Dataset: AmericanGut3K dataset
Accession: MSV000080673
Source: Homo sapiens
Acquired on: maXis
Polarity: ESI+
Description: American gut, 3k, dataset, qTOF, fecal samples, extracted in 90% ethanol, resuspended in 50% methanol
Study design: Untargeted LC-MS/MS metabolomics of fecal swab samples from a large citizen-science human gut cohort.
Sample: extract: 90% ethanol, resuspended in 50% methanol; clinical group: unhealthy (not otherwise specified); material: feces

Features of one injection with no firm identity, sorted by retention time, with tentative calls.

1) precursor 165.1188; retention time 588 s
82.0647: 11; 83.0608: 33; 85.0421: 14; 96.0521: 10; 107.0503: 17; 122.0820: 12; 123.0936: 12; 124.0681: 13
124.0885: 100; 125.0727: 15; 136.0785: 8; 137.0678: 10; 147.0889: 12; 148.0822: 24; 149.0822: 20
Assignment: Formula: undetermined. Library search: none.

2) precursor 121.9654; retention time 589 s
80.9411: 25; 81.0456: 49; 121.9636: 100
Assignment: Reads as inorganic or metal-containing ion. A better scan would help confirm this. (p = 0.58)

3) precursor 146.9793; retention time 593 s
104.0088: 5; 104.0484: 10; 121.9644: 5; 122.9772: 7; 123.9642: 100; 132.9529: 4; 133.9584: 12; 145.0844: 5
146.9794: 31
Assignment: Reads as inorganic or metal-containing ion. (p = 0.80)

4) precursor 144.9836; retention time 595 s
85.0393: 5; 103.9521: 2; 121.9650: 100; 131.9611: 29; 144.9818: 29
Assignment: Reads as inorganic or metal-containing ion. (p = 0.80)

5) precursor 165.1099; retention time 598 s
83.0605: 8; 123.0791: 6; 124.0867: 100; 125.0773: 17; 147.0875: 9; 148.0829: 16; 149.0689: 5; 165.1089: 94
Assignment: Losses from the precursor: NH3 to 148.0829. Small ions: 83.0605 C4H7N2+. Formula: undetermined. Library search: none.

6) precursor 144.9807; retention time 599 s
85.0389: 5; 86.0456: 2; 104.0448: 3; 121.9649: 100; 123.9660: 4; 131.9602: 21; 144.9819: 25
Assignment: Reads as inorganic or metal-containing ion. (p = 0.80)

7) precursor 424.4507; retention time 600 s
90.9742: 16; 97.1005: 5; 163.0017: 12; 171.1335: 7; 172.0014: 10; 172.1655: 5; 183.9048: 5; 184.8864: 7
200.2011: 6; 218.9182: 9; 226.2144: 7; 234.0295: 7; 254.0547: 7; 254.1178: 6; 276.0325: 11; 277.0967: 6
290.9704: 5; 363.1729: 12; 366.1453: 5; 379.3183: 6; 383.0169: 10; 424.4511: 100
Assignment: Tentative composition C28H58NO+. A better scan would help confirm this.

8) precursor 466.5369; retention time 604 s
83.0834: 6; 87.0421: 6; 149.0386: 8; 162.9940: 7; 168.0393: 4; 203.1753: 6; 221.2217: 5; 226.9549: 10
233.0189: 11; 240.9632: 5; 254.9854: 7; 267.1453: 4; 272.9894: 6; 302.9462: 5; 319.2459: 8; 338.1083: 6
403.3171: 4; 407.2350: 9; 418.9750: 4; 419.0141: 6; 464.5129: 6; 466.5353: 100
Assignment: Tentative composition C32H68N+. A better scan would help confirm this.

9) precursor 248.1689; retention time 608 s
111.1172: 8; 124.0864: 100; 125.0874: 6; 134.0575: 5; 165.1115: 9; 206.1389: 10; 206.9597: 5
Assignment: Tentative composition C11H23N2O4+. What was isolated is the M+1 isotope of that ion.

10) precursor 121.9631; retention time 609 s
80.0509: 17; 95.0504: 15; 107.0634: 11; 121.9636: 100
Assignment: Reads as inorganic or metal-containing ion. A better scan would help confirm this. (p = 0.60)

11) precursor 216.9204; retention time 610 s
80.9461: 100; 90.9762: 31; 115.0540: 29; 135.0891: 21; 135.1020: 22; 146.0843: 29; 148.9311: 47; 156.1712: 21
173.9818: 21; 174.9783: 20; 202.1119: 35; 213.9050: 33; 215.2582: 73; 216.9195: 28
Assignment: Tentative composition C5H4Cl3O3+. A better scan would help confirm this.

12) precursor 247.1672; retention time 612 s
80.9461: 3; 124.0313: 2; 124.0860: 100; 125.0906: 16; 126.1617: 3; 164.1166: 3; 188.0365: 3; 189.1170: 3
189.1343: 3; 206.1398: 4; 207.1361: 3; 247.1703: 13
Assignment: Tentative composition C12H19N6+. A better scan would help confirm this. (p = 0.79).
Peak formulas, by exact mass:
206.1398 = C10H16N5+ (loss of C2H3N)
124.0860 = C6H10N3+

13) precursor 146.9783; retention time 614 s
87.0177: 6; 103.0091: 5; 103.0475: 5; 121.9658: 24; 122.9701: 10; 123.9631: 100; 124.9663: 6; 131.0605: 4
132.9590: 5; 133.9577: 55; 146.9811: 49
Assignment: Reads as inorganic or metal-containing ion. (p = 0.80)

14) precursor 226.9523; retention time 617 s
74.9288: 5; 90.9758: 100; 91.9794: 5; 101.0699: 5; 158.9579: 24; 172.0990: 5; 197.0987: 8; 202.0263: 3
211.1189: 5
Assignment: Likely salt cluster ion: C3HO4F3Na3+. (p = 0.97)

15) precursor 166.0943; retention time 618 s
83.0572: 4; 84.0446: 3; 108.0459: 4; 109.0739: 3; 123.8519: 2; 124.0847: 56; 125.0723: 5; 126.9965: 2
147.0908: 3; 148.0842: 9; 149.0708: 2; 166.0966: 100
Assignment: Losses from the precursor: H2O to 148.0842, C2H2O to 124.0847. Tentative formulas, best first: C6H13N3NaO+ 0.36. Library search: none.

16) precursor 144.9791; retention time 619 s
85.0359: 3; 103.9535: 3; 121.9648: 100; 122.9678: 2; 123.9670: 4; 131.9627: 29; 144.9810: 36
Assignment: Reads as inorganic or metal-containing ion. (p = 0.80)

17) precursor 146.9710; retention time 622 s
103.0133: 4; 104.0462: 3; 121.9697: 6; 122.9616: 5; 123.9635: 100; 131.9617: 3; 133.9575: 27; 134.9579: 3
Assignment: Reads as inorganic or metal-containing ion. (p = 0.80)

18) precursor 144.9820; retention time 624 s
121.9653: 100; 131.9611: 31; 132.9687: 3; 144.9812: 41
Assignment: Reads as inorganic or metal-containing ion. (p = 0.80)

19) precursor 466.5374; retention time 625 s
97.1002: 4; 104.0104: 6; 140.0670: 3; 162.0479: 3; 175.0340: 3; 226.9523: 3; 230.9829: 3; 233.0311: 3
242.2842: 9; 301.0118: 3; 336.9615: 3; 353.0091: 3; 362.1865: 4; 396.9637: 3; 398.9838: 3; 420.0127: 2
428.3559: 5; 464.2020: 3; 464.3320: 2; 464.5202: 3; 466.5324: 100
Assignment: Tentative composition C32H68N+. A better scan would help confirm this.

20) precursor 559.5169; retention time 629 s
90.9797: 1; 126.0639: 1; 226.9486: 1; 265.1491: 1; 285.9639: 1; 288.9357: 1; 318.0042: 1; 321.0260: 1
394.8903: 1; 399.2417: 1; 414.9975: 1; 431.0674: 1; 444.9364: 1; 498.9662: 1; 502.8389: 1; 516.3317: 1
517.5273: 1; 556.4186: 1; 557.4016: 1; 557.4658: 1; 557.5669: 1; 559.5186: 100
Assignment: Tentative composition C34H68N2NaO2+. Another ion of the same compound would help confirm this.

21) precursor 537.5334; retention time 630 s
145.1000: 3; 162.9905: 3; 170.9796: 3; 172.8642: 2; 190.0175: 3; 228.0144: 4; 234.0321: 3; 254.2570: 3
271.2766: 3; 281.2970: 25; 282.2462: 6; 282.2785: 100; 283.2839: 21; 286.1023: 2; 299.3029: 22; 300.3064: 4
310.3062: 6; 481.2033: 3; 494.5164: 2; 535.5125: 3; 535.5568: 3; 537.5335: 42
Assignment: Ion C34H69N2O2+, likely [M+H]+ of C34H68N2O2; structure open. A better scan would help confirm this. (p = 0.90).
Candidates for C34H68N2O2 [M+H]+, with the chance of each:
N-[2-(hexadecanoylamino)ethyl]hexadecanamide, CCCCCCCCCCCCCCCC(=O)NCCNC(=O)CCCCCCCCCCCCCCC (0.45)
not listed (0.55)
Peak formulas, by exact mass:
537.5335 = C34H69N2O2+ (precursor)
282.2785 = C18H36NO+
